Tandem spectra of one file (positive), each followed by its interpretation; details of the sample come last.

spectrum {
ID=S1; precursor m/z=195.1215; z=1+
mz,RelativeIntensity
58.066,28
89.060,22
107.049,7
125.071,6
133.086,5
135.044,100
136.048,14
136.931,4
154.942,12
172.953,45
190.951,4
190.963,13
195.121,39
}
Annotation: Ion formula probably C11H16NO2+. What was isolated is the M+1 isotope of that ion. Eluted at 0.7 min.

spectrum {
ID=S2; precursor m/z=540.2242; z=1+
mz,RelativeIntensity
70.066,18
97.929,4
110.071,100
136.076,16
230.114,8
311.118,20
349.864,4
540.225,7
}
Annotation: By mass alone: 136.076 C8H10NO+, 110.071 C5H8N3+, 70.066 C4H8N+. Formula candidates: C30H30N5O5+ (64% of fragment height). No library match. Eluted at 0.9 min.

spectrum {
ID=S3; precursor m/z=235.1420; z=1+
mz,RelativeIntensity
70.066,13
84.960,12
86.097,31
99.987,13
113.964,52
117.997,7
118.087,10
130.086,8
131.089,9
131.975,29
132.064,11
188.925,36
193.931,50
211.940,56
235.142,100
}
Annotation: By mass alone: 130.086 C6H12NO2+, 118.087 C5H12NO2+, 86.097 C5H12N+, 70.066 C4H8N+. Formula: undetermined. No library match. Eluted at 1.2 min.

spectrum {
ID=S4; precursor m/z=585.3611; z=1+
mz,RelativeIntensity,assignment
70.065,100,C4H8N+
72.081,15,C4H10N+
84.045,8,C4H6NO+
86.097,77,C5H12N+
102.055,7,C4H8NO2+
110.071,17,C5H8N3+
120.081,32,C8H10N+
155.082,7,C7H11N2O2+
169.134,34,C9H17N2O+
183.149,20,C10H19N2O+
197.128,17,C10H17N2O2+
211.145,17,C11H19N2O2+
233.165,7,C14H21N2O+
585.361,11,C27H49N6O8+ precursor
}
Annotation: C27H49N6O8+; most likely C27H48N6O8 as [M+H]+. No structure assigned. This scan alone may not settle the call. Eluted at 3.0 min.
Candidates for C27H48N6O8 [M+H]+, with the chance of each: CC(NC(=O)C(NC(=O)C(NC(=O)C1CCCN1C(=O)C(N)C(C)O)C(C)C)C(C)C)C(=O)NC(C(=O)O)C(C)C (in silico), p=12%; something else, p=88%

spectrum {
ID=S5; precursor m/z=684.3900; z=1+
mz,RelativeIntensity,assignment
54.024,4,
54.900,5,
56.050,5,C3H6N+
70.065,100,C4H8N+
72.081,50,C4H10N+
84.044,9,C4H6NO+
84.081,13,C5H10N+
86.097,93,C5H12N+
97.113,5,
110.071,10,C5H8N3+
120.081,33,C8H10N+
129.079,5,
129.102,29,C6H13N2O+
132.102,11,C6H14NO2+
136.076,11,C8H10NO+
178.175,6,
212.104,9,C9H14N3O3+
215.104,6,
226.153,6,
229.155,36,C11H21N2O3+
}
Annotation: Ion formula C31H54N7O10+; adduct and structure open. This scan alone may not settle the call. Eluted at 3.2 min.

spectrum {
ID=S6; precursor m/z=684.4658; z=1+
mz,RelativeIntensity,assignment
70.065,35,C4H8N+
72.081,31,C4H10N+
84.044,9,C4H6NO+
86.097,85,C5H12N+
104.053,8,
120.081,14,C8H10N+
130.050,19,C5H8NO3+
147.077,49,C5H11N2O3+
185.165,55,C10H21N2O+
199.145,10,C10H19N2O2+
199.181,10,C11H23N2O+
213.160,100,C11H21N2O2+
214.163,5,
227.176,10,C12H23N2O2+
260.160,15,
312.228,45,C16H30N3O3+
326.244,14,C17H32N3O3+
397.317,4,
425.312,18,
439.329,5,
}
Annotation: Ion formula probably C33H62N7O8+. Eluted at 3.4 min.

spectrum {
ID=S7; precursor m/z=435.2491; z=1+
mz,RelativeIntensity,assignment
70.066,13,C4H8N+
82.928,7,
86.097,25,C5H12N+
90.977,8,
102.878,6,
113.060,67,C6H9O2+
120.081,9,C8H10N+
138.091,11,C8H12NO+
166.086,100,C9H12NO2+
198.112,58,C10H16NO3+
220.936,9,
229.178,7,
323.197,42,C17H27N2O4+
375.230,27,
417.236,32,
435.248,14,C23H35N2O6+ precursor
}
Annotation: Ion formula probably C23H35N2O6+. Eluted at 3.5 min.

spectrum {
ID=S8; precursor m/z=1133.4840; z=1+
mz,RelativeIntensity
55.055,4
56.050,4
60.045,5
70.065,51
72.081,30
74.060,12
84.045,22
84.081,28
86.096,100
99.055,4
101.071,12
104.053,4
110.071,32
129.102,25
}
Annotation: By mass alone: 129.102 C6H13N2O+, 110.071 C5H8N3+, 101.071 C4H9N2O+, 86.096 C5H12N+, 84.081 C5H10N+, 84.045 C4H6NO+, 74.060 C3H8NO+, 72.081 C4H10N+, 70.065 C4H8N+, 60.045 C2H6NO+. Formula: undetermined. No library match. Eluted at 3.6 min.

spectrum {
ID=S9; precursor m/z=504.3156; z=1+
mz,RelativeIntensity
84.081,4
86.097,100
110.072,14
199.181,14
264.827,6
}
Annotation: By mass alone: 110.072 C5H8N3+, 86.097 C5H12N+. Formula: undetermined. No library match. Eluted at 3.6 min.

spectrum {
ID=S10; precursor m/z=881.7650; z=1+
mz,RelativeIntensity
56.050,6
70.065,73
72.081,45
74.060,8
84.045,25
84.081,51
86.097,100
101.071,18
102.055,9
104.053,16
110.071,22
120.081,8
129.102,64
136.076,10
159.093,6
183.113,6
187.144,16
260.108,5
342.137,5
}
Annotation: By mass alone: 136.076 C8H10NO+, 129.102 C6H13N2O+, 120.081 C8H10N+, 110.071 C5H8N3+, 102.055 C4H8NO2+, 101.071 C4H9N2O+, 86.097 C5H12N+, 84.081 C5H10N+, 84.045 C4H6NO+, 74.060 C3H8NO+, 72.081 C4H10N+, 70.065 C4H8N+, 56.050 C3H6N+. Formula: undetermined. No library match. Eluted at 3.8 min.

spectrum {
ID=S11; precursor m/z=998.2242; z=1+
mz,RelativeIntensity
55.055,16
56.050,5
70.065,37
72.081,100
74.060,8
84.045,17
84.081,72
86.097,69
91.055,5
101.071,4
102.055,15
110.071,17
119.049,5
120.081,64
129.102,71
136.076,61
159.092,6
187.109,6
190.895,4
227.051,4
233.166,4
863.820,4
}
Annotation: By mass alone: 159.092 C10H11N2+, 136.076 C8H10NO+, 129.102 C6H13N2O+, 120.081 C8H10N+, 110.071 C5H8N3+, 102.055 C4H8NO2+, 86.097 C5H12N+, 84.081 C5H10N+, 84.045 C4H6NO+, 74.060 C3H8NO+, 72.081 C4H10N+, 70.065 C4H8N+, 55.055 C4H7+. Formula: undetermined. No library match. Eluted at 4.3 min.

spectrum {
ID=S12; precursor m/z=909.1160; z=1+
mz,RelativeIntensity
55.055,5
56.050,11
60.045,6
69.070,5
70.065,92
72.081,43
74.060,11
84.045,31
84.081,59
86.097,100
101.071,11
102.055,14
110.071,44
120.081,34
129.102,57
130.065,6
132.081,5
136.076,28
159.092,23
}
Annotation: By mass alone: 159.092 C10H11N2+, 136.076 C8H10NO+, 132.081 C9H10N+, 130.065 C9H8N+, 129.102 C6H13N2O+, 120.081 C8H10N+, 110.071 C5H8N3+, 102.055 C4H8NO2+, 101.071 C4H9N2O+, 86.097 C5H12N+, 84.081 C5H10N+, 84.045 C4H6NO+, 74.060 C3H8NO+, 72.081 C4H10N+, 70.065 C4H8N+, 69.070 C5H9+, 60.045 C2H6NO+, 56.050 C3H6N+, 55.055 C4H7+. Formula: undetermined. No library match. Eluted at 4.5 min.

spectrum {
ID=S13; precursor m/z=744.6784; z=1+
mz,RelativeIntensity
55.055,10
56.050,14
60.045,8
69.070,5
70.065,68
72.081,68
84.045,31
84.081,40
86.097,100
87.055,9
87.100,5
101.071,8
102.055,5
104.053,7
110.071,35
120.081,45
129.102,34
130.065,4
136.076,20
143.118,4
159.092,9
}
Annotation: By mass alone: 159.092 C10H11N2+, 136.076 C8H10NO+, 129.102 C6H13N2O+, 120.081 C8H10N+, 110.071 C5H8N3+, 101.071 C4H9N2O+, 87.055 C3H7N2O+, 86.097 C5H12N+, 84.081 C5H10N+, 84.045 C4H6NO+, 72.081 C4H10N+, 70.065 C4H8N+, 60.045 C2H6NO+, 56.050 C3H6N+, 55.055 C4H7+. Formula: undetermined. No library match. Eluted at 4.7 min.

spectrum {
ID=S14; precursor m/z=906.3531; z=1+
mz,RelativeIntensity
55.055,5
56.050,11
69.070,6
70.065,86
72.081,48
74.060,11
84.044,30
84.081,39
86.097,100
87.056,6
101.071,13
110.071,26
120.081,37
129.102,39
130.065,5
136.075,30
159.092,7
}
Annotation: By mass alone: 159.092 C10H11N2+, 136.075 C8H10NO+, 129.102 C6H13N2O+, 120.081 C8H10N+, 110.071 C5H8N3+, 101.071 C4H9N2O+, 87.056 C3H7N2O+, 86.097 C5H12N+, 84.081 C5H10N+, 84.044 C4H6NO+, 74.060 C3H8NO+, 72.081 C4H10N+, 70.065 C4H8N+, 69.070 C5H9+, 56.050 C3H6N+. Formula: undetermined. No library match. Eluted at 4.8 min.

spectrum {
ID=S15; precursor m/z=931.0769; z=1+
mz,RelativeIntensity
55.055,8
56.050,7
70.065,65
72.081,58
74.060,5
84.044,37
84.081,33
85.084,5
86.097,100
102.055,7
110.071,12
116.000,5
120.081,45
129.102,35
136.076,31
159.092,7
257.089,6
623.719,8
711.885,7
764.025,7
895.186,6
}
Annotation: By mass alone: 159.092 C10H11N2+, 136.076 C8H10NO+, 129.102 C6H13N2O+, 120.081 C8H10N+, 110.071 C5H8N3+, 102.055 C4H8NO2+, 86.097 C5H12N+, 84.081 C5H10N+, 84.044 C4H6NO+, 74.060 C3H8NO+, 72.081 C4H10N+, 70.065 C4H8N+, 56.050 C3H6N+, 55.055 C4H7+. Formula: undetermined. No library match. Eluted at 5.1 min.

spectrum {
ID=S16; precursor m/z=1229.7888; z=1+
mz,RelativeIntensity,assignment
70.065,78,C4H8N+
71.069,5,
72.081,22,C4H10N+
76.022,19,
84.045,19,C4H6NO+
84.081,23,C5H10N+
86.060,5,C4H8NO+
86.096,100,C5H12N+
102.055,5,C4H8NO2+
110.071,22,C5H8N3+
114.055,5,C5H8NO2+
120.081,45,C8H10N+
129.102,27,C6H13N2O+
132.102,7,C6H14NO2+
136.076,31,C8H10NO+
156.048,4,
157.134,6,C8H17N2O+
173.074,4,
183.149,16,C10H19N2O+
185.129,4,C9H17N2O2+
211.144,4,C11H19N2O2+
244.092,5,
326.172,10,
}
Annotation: Ion formula probably C61H105N12O14+. Eluted at 5.2 min.

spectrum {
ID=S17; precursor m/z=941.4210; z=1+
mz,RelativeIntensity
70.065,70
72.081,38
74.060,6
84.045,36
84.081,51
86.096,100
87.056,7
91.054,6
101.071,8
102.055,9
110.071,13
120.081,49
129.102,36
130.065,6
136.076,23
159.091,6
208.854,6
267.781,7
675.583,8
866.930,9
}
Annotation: By mass alone: 136.076 C8H10NO+, 129.102 C6H13N2O+, 120.081 C8H10N+, 110.071 C5H8N3+, 102.055 C4H8NO2+, 101.071 C4H9N2O+, 91.054 C7H7+, 87.056 C3H7N2O+, 86.096 C5H12N+, 84.081 C5H10N+, 84.045 C4H6NO+, 74.060 C3H8NO+, 72.081 C4H10N+, 70.065 C4H8N+. Formula: undetermined. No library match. Eluted at 5.3 min.

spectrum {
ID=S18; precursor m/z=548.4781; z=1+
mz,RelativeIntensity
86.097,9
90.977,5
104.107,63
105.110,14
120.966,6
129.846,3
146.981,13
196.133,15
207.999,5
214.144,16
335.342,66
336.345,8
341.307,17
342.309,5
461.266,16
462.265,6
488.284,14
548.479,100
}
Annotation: By mass alone: 104.107 C5H14NO+, 86.097 C5H12N+. Formula candidates: C33H62N3O3+ (50% of fragment height). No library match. Eluted at 6.9 min.
